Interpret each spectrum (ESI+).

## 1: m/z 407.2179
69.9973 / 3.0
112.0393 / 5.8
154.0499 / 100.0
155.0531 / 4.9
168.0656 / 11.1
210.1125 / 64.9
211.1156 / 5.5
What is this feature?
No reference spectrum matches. Formula: undetermined. By mass alone: 168.0656 C8H10NO3+, 154.0499 C7H8NO3+, 112.0393 C5H6NO2+. Retention 459 s.

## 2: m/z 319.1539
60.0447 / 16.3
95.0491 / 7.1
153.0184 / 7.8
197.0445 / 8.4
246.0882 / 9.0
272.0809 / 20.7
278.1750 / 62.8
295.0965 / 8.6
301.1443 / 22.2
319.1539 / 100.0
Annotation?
Ion C18H23O5+, likely [M+H]+ of C18H22O5; structure open. Retention 460 s.

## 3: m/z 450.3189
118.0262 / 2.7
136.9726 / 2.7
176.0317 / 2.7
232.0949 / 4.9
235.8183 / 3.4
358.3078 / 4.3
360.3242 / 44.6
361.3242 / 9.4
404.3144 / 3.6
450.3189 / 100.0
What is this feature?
Ion formula probably C24H45NNaO5+. Retention 460 s.
Fragment ions: 450.3189 C24H45NNaO5+ (precursor) | 404.3144 C23H43NNaO3+ | 360.3242 C22H43NNaO+ | 358.3078 C22H41NNaO+ | 118.0262 C5H5NNaO+

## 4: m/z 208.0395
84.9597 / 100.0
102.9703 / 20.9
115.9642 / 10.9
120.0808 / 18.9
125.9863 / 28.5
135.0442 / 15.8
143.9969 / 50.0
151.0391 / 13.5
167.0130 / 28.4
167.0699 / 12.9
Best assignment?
Reads as calcium adduct ion (CaC7H10N3O2+). A better scan would help confirm this. Retention 461 s.

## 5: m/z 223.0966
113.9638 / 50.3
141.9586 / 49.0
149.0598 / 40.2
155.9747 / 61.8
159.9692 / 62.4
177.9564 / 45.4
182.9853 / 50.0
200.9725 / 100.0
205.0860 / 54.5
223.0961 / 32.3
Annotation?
The ion is C12H15O4+. A better scan would help confirm this. Much of the strong signal is not assigned to this ion. Retention 461 s.

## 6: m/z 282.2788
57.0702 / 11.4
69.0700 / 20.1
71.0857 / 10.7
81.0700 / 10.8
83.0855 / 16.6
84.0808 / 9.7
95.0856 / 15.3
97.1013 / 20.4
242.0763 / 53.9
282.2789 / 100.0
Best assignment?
The ion is C18H36NO+. Retention 462 s.
Fragment ions: 282.2789 C18H36NO+ (precursor) | 97.1013 C7H13+ | 95.0856 C7H11+ | 84.0808 C5H10N+ | 83.0855 C6H11+ | 81.0700 C6H9+ | 71.0857 C5H11+ | 69.0700 C5H9+ | 57.0702 C4H9+

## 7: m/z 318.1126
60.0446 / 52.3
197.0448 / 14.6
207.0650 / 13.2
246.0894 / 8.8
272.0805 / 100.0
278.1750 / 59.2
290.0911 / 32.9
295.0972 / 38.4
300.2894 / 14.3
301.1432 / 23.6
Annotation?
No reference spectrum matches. Formula: undetermined. By mass alone: 60.0446 C2H6NO+. Retention 462 s.

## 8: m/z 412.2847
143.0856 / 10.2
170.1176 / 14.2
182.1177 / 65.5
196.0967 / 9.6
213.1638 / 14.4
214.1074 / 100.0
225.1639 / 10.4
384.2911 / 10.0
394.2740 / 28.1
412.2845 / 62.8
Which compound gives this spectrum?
The ion is C26H38NO3+. Retention 462 s.
Fragment ions: 412.2845 C26H38NO3+ (precursor) | 394.2740 C26H36NO2+ | 384.2911 C25H38NO2+ | 225.1639 C17H21+ | 213.1638 C16H21+ | 196.0967 C10H14NO3+ | 182.1177 C10H16NO2+ | 170.1176 C9H16NO2+ | 143.0856 C11H11+

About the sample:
Species: Alternaria
Instrument: Q Exactive
Material: fungal culture extract
Extract: ethyl acetate
Time: 3 weeks
Method: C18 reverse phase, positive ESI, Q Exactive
Study: Chemical and Genetic Fungal Diversity
